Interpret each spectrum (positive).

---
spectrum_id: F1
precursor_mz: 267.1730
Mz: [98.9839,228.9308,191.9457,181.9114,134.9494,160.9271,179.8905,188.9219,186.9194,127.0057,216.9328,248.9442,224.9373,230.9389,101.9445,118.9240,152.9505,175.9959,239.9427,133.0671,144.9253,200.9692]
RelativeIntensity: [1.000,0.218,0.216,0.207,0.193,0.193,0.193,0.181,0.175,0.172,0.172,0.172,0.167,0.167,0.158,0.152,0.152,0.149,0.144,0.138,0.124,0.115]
Ion formula C12H28O4P+; adduct and structure open. This scan alone may not settle the call. Some main peaks are unassigned, so the spectrum may be mixed. It comes off at 367 s.

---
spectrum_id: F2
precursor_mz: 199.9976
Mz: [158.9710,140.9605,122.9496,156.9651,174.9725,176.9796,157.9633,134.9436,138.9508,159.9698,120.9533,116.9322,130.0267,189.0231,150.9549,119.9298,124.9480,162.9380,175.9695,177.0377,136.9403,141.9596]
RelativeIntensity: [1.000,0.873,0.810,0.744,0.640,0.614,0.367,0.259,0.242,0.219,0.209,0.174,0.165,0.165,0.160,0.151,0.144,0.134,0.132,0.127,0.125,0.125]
Likely inorganic or metal-containing ion. It comes off at 369 s.

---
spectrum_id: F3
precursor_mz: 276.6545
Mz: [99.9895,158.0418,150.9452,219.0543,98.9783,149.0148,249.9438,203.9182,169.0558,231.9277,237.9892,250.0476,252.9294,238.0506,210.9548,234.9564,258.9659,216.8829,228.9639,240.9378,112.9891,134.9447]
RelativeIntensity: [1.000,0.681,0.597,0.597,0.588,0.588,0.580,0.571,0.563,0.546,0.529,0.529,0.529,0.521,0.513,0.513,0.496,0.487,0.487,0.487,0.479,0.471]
Likely inorganic or metal-containing ion. It comes off at 377 s.

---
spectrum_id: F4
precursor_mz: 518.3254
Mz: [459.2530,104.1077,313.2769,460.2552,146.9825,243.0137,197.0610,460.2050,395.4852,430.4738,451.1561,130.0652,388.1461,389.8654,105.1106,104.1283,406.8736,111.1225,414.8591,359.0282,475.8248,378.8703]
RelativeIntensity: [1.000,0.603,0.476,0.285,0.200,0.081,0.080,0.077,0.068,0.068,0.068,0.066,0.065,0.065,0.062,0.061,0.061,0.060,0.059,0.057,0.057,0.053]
Probably LPC 16:0, C24H50NO7P, as [M+Na]+. It comes off at 377 s.
Assigned peaks: 459.2530: C21H41NaO7P+ (loss of C3H9N); 313.2769: C19H37O3+; 146.9825: C2H5NaO4P+; 130.0652: C9H8N+; 104.1077: C5H14NO+

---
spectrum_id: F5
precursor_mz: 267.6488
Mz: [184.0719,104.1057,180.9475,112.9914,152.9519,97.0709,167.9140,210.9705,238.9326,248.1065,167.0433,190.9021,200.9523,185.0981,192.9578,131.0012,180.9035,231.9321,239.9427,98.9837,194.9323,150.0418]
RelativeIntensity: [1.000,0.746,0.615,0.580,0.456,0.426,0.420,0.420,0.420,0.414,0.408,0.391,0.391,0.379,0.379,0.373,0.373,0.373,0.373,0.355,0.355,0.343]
Likely inorganic or metal-containing ion. It comes off at 377 s.

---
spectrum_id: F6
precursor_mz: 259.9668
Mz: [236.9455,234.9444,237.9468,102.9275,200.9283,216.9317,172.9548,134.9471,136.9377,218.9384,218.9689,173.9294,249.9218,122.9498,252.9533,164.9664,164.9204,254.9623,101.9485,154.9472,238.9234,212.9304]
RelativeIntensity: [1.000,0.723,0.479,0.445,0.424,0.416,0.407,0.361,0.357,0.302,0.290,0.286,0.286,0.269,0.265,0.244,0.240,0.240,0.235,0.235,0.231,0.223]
Likely inorganic or metal-containing ion. It comes off at 382 s.

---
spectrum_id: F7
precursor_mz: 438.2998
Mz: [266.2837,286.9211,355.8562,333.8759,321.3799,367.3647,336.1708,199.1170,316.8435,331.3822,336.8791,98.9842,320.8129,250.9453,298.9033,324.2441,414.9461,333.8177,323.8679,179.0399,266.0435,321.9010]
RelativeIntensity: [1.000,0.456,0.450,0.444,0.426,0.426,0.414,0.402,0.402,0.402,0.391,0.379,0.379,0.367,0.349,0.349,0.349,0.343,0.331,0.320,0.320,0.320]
Ion formula C21H45NO6P+; adduct and structure open. This scan alone may not settle the call. Some main peaks are unassigned, so the spectrum may be mixed. It comes off at 384 s.

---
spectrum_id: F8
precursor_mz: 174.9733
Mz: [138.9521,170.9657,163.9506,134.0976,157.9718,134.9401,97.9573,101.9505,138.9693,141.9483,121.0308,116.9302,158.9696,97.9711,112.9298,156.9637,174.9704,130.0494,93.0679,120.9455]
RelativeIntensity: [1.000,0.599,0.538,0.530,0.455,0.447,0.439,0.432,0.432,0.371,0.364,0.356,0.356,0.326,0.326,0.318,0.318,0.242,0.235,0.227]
Likely inorganic or metal-containing ion. It comes off at 384 s.

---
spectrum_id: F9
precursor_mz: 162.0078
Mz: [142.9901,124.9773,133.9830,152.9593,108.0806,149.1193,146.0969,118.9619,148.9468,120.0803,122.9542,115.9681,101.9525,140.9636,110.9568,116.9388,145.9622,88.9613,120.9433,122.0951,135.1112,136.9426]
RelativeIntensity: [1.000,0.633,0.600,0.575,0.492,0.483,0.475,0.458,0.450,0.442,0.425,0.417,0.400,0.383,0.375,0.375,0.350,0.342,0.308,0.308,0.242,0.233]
Likely inorganic or metal-containing ion. It comes off at 385 s.

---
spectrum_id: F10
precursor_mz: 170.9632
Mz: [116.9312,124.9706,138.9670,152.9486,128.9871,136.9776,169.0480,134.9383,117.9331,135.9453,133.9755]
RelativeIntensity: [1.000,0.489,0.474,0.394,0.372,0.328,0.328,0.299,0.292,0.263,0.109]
Likely inorganic or metal-containing ion. It comes off at 386 s.

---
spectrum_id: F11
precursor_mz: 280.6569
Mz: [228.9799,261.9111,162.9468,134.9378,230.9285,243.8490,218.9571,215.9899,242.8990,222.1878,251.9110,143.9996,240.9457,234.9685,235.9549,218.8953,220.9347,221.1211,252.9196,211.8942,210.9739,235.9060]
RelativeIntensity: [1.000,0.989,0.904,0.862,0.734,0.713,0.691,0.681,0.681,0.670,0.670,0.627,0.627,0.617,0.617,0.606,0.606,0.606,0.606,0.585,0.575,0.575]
Likely inorganic or metal-containing ion. It comes off at 387 s.

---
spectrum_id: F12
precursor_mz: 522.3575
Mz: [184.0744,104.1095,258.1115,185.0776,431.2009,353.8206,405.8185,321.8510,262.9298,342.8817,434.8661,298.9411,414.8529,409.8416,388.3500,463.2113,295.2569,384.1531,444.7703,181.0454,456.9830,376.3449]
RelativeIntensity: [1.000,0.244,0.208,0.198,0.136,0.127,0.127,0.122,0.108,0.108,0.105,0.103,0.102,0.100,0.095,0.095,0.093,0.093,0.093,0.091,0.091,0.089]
Ion formula C26H53NO7P+; adduct and structure open. This scan alone may not settle the call. It comes off at 388 s.

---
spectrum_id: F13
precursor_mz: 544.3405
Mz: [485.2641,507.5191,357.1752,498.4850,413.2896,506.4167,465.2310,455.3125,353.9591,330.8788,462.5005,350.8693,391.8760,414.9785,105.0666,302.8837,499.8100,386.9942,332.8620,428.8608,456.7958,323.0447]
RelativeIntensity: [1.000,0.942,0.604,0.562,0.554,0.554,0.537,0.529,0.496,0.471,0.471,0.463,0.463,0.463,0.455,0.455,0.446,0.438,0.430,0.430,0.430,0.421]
Tentative composition C26H52NNaO7P+. This scan alone may not settle the call. Some main peaks are unassigned, so the spectrum may be mixed. It comes off at 388 s.

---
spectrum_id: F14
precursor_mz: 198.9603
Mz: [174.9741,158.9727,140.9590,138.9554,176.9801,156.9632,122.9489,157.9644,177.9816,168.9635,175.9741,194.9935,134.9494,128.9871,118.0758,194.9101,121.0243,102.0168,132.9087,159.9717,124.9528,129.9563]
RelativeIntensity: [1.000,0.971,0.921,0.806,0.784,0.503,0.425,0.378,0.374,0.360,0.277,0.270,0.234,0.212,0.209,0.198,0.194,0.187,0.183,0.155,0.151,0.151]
Likely inorganic or metal-containing ion. It comes off at 392 s.

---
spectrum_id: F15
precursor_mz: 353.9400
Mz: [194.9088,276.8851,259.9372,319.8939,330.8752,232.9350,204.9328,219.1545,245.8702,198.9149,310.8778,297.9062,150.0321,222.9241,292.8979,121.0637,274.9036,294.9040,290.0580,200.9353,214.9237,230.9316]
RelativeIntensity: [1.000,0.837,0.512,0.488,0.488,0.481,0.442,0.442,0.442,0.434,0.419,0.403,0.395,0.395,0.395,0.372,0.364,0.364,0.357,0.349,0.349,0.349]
Likely inorganic or metal-containing ion. It comes off at 398 s.

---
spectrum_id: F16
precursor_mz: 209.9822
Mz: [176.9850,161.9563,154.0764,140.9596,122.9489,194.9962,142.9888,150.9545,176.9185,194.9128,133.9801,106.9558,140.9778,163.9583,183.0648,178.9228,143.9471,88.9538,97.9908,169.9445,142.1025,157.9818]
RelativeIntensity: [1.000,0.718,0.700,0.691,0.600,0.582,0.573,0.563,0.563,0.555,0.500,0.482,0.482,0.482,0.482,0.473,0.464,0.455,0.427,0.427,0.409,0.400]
Likely inorganic or metal-containing ion. It comes off at 399 s.

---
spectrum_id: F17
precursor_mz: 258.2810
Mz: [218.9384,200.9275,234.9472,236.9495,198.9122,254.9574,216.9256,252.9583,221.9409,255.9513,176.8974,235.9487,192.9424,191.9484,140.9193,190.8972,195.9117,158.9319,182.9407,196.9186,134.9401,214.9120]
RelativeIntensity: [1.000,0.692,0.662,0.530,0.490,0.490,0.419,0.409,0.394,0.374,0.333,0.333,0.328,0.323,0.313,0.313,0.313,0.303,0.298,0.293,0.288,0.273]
Tentative composition C16H36NO+. Some main peaks are unassigned, so the spectrum may be mixed. It comes off at 402 s.

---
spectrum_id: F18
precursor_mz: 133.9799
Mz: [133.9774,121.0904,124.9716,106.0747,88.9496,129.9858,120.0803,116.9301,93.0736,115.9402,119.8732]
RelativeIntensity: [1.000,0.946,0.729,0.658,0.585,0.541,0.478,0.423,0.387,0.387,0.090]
Likely inorganic or metal-containing ion. This scan alone may not settle the call. It comes off at 403 s.

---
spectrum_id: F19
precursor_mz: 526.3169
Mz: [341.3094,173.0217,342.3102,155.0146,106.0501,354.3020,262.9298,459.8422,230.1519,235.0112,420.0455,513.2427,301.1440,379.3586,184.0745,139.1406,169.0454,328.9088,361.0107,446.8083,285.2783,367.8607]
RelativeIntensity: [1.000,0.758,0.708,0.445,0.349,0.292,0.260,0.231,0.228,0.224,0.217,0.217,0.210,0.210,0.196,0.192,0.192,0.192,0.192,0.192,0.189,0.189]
Tentative composition C24H49NO9P+. It comes off at 405 s.

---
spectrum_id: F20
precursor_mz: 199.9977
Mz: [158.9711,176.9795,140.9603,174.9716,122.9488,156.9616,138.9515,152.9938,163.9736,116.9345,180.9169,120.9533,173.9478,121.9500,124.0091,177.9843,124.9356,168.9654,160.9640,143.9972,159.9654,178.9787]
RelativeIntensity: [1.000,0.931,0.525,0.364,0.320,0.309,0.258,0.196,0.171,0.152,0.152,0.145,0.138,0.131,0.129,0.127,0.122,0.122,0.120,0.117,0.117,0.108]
Tentative composition C4H11NO2PS2+. Some main peaks are unassigned, so the spectrum may be mixed. It comes off at 406 s.

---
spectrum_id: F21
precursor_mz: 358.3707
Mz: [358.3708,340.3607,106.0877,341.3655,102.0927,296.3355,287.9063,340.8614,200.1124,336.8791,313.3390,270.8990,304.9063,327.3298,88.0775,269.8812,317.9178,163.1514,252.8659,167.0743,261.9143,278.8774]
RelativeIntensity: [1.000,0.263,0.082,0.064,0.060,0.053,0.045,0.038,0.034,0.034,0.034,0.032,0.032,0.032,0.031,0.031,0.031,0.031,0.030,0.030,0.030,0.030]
Ion formula C22H48NO2+; adduct and structure open. It comes off at 407 s.

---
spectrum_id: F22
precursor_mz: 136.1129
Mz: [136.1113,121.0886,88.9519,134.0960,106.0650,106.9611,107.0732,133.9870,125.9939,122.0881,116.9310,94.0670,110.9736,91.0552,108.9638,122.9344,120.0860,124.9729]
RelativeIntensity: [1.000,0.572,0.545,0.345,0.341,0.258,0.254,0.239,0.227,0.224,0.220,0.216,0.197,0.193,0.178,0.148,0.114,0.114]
Neutral losses: C2H7N to 91.0552. It comes off at 408 s.

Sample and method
Species: Homo sapiens
MS platform: maXis
Preparation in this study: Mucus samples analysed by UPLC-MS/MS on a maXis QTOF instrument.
Study design: Mucus samples from cystic fibrosis patients (paired lung and sinus), non-CF sinusitis patients and healthy controls were profiled by LC-MS/MS. The design allows comparing sample site (lung vs sinus) within patients.
Run details: material: lung mucus (sputum)
Title: CF sinusitis samples
MassIVE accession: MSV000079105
